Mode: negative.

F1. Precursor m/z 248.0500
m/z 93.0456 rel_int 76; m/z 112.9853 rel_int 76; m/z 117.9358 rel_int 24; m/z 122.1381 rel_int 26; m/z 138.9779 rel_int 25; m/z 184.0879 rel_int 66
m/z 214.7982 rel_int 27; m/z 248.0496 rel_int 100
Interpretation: Composition C11H10N3O2S-; not identified further. RT 5.5 min. Energy setting: 35.

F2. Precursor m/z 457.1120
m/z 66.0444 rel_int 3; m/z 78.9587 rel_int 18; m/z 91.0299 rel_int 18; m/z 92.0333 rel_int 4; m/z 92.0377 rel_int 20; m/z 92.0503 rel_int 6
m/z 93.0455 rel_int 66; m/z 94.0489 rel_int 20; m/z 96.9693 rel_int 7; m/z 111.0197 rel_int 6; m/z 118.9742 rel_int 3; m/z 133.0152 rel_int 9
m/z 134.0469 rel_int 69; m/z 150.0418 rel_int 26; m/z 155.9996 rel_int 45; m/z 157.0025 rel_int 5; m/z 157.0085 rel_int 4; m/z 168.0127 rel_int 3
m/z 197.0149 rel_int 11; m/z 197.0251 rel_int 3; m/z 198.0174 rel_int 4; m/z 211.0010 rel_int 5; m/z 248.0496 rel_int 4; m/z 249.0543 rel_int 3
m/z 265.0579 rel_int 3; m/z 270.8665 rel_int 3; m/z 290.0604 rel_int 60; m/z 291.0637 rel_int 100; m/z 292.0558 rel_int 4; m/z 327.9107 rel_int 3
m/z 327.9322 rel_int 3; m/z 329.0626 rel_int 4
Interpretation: C18H22N3O9S-; most likely C17H21N3O7S as [M+HCOO]-. No structure assigned. What was isolated is the M+1 isotope of that ion. Estimated probability 0.73. RT 4.8 min. Energy setting: 35.

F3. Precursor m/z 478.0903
m/z 78.9588 rel_int 77; m/z 91.0297 rel_int 41 assignment C5H3N2-; m/z 93.0455 rel_int 96 assignment C5H5N2-; m/z 144.1470 rel_int 23; m/z 149.9356 rel_int 24; m/z 149.9659 rel_int 28
m/z 149.9733 rel_int 34 assignment C3HN3NaOS-; m/z 149.9814 rel_int 50 assignment C4HNNaO4-; m/z 149.9884 rel_int 43; m/z 149.9970 rel_int 37; m/z 150.0042 rel_int 33 assignment C3H4NO6-; m/z 155.9999 rel_int 71 assignment C5H4N2O2S-•
m/z 198.0715 rel_int 24 assignment C10H14O2S-•; m/z 206.1149 rel_int 26; m/z 227.9024 rel_int 24; m/z 232.8685 rel_int 34; m/z 290.0605 rel_int 100; m/z 312.0418 rel_int 30 assignment C13H11N3NaO3S-
m/z 397.7624 rel_int 28; m/z 431.0046 rel_int 29; m/z 441.7499 rel_int 27
Interpretation: Tentative composition C18H21N3NaO9S-. This ion alone may not settle the call. Estimated probability 0.77. RT 4.8 min. Energy setting: 35.

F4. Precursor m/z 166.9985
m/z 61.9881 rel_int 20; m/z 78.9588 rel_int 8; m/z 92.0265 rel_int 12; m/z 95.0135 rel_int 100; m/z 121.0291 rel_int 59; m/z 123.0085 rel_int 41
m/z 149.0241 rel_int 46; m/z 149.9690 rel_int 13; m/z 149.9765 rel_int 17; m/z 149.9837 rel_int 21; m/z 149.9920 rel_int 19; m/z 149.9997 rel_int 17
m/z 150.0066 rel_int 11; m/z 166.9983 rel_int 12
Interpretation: Composition C7H3O5-; not identified further. A better scan would help confirm this. Some main peaks are unassigned, so the spectrum may be mixed. RT 4.6 min. Energy setting: 35.

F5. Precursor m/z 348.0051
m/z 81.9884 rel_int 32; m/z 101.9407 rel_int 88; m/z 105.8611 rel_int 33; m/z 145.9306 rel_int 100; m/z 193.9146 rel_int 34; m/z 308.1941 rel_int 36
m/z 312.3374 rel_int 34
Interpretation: Reads as inorganic or metal-containing ion. Estimated probability 0.65. RT 5.5 min. Energy setting: 35.

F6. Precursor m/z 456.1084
m/z 91.0299 rel_int 17 assignment C5H3N2-; m/z 92.0377 rel_int 19 assignment C5H4N2-•; m/z 92.0503 rel_int 4 assignment C6H6N-; m/z 93.0455 rel_int 53 assignment C5H5N2-; m/z 148.0400 rel_int 1; m/z 155.9996 rel_int 34 assignment C5H4N2O2S-•
m/z 157.0076 rel_int 6 assignment C5H5N2O2S-; m/z 168.0122 rel_int 3; m/z 183.0798 rel_int 3; m/z 197.0150 rel_int 9; m/z 226.0984 rel_int 3; m/z 248.0495 rel_int 4 assignment C11H10N3O2S-
m/z 290.0604 rel_int 100 assignment C13H12N3O3S-; m/z 291.0636 rel_int 2; m/z 410.1027 rel_int 1
Interpretation: Tentative composition C18H22N3O9S-. Class: Benzene and substituted derivatives. Estimated probability 0.78. RT 4.7 min. Energy setting: 35.

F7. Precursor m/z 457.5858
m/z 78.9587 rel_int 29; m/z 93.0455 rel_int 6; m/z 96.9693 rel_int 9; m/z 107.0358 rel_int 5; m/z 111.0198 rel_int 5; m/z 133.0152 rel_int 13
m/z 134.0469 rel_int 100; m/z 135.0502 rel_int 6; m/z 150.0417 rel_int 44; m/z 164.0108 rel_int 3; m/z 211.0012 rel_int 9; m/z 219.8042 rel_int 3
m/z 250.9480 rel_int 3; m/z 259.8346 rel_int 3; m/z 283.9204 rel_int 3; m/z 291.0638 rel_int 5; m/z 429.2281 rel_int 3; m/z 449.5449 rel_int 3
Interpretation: Unknown. RT 4.9 min. Energy setting: 35.

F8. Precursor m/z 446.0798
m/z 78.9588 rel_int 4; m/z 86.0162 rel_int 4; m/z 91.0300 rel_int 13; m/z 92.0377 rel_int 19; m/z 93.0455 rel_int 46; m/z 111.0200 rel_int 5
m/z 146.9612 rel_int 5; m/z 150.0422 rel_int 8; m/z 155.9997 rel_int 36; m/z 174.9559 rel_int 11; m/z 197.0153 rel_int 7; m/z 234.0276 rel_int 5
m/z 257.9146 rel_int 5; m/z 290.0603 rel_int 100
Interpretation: Unassigned. RT 4.8 min. Energy setting: 35.

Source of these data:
Organism: Homo sapiens
Mass spectrometer: Thermo Fusion Tribrid Orbitrap
Preparation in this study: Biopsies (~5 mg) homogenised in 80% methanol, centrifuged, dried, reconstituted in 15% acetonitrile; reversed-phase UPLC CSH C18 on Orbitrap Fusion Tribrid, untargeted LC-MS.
Run details: clinical group: ulcerative colitis; treatment: before FMT-AID; material: colon biopsy; sample source: Biopsy; chromatography: Reversed phase; ACQUITY UPLC CSH C18 (100 x 1 mm, 1.7 um)
Dataset: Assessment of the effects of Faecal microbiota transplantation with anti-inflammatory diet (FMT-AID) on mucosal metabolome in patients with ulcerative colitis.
